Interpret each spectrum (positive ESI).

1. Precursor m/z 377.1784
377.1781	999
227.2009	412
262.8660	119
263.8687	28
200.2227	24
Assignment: Best ion formula, uncertain: C15H30NaO9+. Another ion of the same compound would help confirm this. It comes off at 497 s.

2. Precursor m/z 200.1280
200.1286	999	C10H18NO3+ (precursor)
90.9766	529
74.0966	251	C4H12N+
182.1169	212	C10H16NO2+ (loss of H2O)
126.0912	192	C7H12NO+ (loss of C3H6O2)
154.1229	118	C9H16NO+ (loss of CH2O2)
84.0809	103	C5H10N+
158.1544	62
111.0442	58	C6H7O2+ (loss of C4H11NO)
86.0966	56	C5H12N+
128.9508	46
70.0656	46	C4H8N+
154.1583	44
154.0864	44	C8H12NO2+ (loss of C2H6O)
131.9741	44
128.1070	42	C7H14NO+ (loss of C3H4O2)
96.0810	41	C6H10N+
100.0759	40	C5H10NO+
72.0812	35	C4H10N+
114.0920	34	C6H12NO+ (loss of C4H6O2)
130.0863	34	C6H12NO2+ (loss of C4H6O)
64.9777	33
174.1380	30
181.0975	26
Assignment: Best ion formula, uncertain: C10H18NO3+. It comes off at 495 s.

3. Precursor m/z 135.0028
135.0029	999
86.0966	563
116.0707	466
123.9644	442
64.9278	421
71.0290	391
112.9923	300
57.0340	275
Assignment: Reads as inorganic or metal-containing ion. This scan alone may not settle the call. It comes off at 494 s.

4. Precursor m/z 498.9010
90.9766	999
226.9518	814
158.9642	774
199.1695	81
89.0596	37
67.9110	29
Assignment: Reads as salt cluster ion (C7H3O10F6Na6+). It comes off at 496 s.

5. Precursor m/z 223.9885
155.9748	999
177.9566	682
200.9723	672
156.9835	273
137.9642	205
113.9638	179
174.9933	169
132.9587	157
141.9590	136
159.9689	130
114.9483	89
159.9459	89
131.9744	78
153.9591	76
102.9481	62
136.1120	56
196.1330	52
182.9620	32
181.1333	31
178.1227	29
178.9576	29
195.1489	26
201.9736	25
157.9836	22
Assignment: Reads as inorganic or metal-containing ion. It comes off at 491 s.

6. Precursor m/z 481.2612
481.2633	999	C20H42NaO11+ (precursor)
199.1696	106	C12H23O2+
227.1998	85	C14H27O2+
194.9117	61
335.3547	48
90.9769	46
90.0682	40
Assignment: [M+Na]+ of C20H42O11, probably decaethylene glycol, OCCOCCOCCOCCOCCOCCOCCOCCOCCOCCO. Likely class: Organooxygen compounds. Another ion of the same compound would help confirm this. It comes off at 494 s.

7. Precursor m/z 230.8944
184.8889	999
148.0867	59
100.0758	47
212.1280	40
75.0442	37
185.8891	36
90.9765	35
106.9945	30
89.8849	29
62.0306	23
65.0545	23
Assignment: Losses from the precursor: CH2O2 to 184.8889. It comes off at 493 s.

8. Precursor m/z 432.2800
89.0598	999	C4H9O2+
133.0860	541	C6H13O3+
177.1118	188	C8H17O4+
90.9767	112
415.2542	83	C18H39O10+ (loss of NH3)
87.0442	65	C4H7O2+
158.9647	29
100.1120	28
184.8901	24
Assignment: [M+NH4]+ of C18H38O10, probably Nonaethylene glycol, OCCOCCOCCOCCOCCOCCOCCOCCOCCO. Likely class: Organooxygen compounds. It comes off at 490 s.
Chance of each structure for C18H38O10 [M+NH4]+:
  Nonaethylene glycol, OCCOCCOCCOCCOCCOCCOCCOCCOCCO, p=0.86
  something else, p=0.14

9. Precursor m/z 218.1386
200.1281	999	C10H18NO3+ (loss of H2O)
82.9452	181
218.1389	134	C10H20NO4+ (precursor)
200.0714	71
201.1315	44
87.0442	42	C4H7O2+
81.0335	36
211.8250	34
70.0657	33
66.0055	30
Assignment: Best ion formula, uncertain: C10H20NO4+. It comes off at 486 s.

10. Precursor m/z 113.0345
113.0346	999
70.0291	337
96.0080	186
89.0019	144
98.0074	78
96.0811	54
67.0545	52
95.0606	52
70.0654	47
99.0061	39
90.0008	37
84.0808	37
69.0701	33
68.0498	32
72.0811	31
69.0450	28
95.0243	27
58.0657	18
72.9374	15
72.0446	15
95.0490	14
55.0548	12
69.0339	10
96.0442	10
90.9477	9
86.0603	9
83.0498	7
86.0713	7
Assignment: [M+H]+ of C4H4N2O2; best candidate, uncertain: Uracil, O=c1cc[nH]c(=O)[nH]1. It comes off at 485 s.

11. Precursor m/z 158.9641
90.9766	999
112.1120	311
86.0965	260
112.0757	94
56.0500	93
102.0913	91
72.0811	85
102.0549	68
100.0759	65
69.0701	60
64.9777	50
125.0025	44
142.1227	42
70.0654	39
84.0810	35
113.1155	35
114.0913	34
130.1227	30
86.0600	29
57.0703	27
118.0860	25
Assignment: Reads as inorganic or metal-containing ion. This scan alone may not settle the call. It comes off at 493 s.

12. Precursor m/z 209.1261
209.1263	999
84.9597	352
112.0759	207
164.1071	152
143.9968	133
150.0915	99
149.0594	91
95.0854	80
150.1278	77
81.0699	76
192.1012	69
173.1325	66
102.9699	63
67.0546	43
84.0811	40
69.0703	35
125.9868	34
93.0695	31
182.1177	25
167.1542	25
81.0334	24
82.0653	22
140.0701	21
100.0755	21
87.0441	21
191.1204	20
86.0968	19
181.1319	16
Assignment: Ion formula C9H18N2NaO2+; adduct and structure open. Another ion of the same compound would help confirm this. It comes off at 489 s.

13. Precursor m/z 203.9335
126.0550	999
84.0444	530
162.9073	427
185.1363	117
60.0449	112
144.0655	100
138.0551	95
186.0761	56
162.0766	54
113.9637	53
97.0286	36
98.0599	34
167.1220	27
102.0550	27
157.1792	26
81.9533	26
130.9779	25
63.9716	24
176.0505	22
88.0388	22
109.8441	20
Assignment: Unknown. It comes off at 497 s.

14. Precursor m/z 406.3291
406.3288	999	C23H45NNaO3+ (precursor)
360.3235	950	C22H43NNaO+ (loss of CH2O2)
135.0028	293
184.8882	78
184.0731	71
283.2643	60	C18H35O2+
222.9396	53
131.9573	50
Assignment: Best ion formula, uncertain: C23H45NNaO3+. This scan alone may not settle the call. It comes off at 492 s.
Chance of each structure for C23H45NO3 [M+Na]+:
  11-(dodecanoylamino)undecanoic acid, CCCCCCCCCCCC(=O)NCCCCCCCCCCC(=O)O, p=0.12
  something else, p=0.88

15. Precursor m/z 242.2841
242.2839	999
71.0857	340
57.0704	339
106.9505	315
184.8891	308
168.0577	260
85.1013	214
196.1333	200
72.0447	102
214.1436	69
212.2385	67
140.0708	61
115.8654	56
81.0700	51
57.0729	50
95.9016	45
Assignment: Ion formula C16H36N+; adduct and structure open. This scan alone may not settle the call. It comes off at 494 s.

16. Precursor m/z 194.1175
194.1175	999	C11H16NO2+ (precursor)
135.0440	549	C8H7O2+ (loss of C3H9N)
58.0656	170	C3H8N+
89.0598	54
98.0601	54	C5H8NO+ (loss of C6H8O)
107.0488	28	C7H7O+ (loss of C4H9NO)
152.0705	25	C8H10NO2+ (loss of C3H6)
136.0474	18
148.1121	17
Assignment: [M]+ of C11H16NO2; best candidate, uncertain: (4-carboxyphenyl)methyl-trimethylazanium, C[N+](C)(C)Cc1ccc(C(=O)O)cc1. It comes off at 491 s.
Chance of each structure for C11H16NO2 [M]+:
  (4-carboxyphenyl)methyl-trimethylazanium, C[N+](C)(C)Cc1ccc(C(=O)O)cc1, p=0.56
  (3-carboxyphenyl)methyl-trimethylazanium, C[N+](C)(C)Cc1cccc(C(=O)O)c1, p=0.06
  something else, p=0.38

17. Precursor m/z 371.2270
89.0597	999	C4H9O2+
133.0860	531	C6H13O3+
184.8892	218
177.1123	136	C8H17O4+
73.0288	86	C3H5O2+
327.2021	71	C14H31O8+ (loss of C2H4O)
283.1768	23
Assignment: [M+H]+ of C16H34O9, probably Octaethylene glycol, OCCOCCOCCOCCOCCOCCOCCOCCO. Likely class: Organooxygen compounds. It comes off at 488 s.
Chance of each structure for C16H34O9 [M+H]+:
  Octaethylene glycol, OCCOCCOCCOCCOCCOCCOCCOCCO, p=0.89
  something else, p=0.11

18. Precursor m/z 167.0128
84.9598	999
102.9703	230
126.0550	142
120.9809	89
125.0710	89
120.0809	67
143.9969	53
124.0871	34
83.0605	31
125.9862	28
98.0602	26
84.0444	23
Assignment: Reads as calcium adduct ion (CaC5H7N2O2+). It comes off at 490 s.

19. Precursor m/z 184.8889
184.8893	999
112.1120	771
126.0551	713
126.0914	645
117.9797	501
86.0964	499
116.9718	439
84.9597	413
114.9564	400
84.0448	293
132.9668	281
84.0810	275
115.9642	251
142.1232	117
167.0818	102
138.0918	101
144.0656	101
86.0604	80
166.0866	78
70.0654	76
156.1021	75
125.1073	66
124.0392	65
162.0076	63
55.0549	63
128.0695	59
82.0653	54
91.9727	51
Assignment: Unknown. It comes off at 496 s.

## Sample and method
Acquired on: Q Exactive
Study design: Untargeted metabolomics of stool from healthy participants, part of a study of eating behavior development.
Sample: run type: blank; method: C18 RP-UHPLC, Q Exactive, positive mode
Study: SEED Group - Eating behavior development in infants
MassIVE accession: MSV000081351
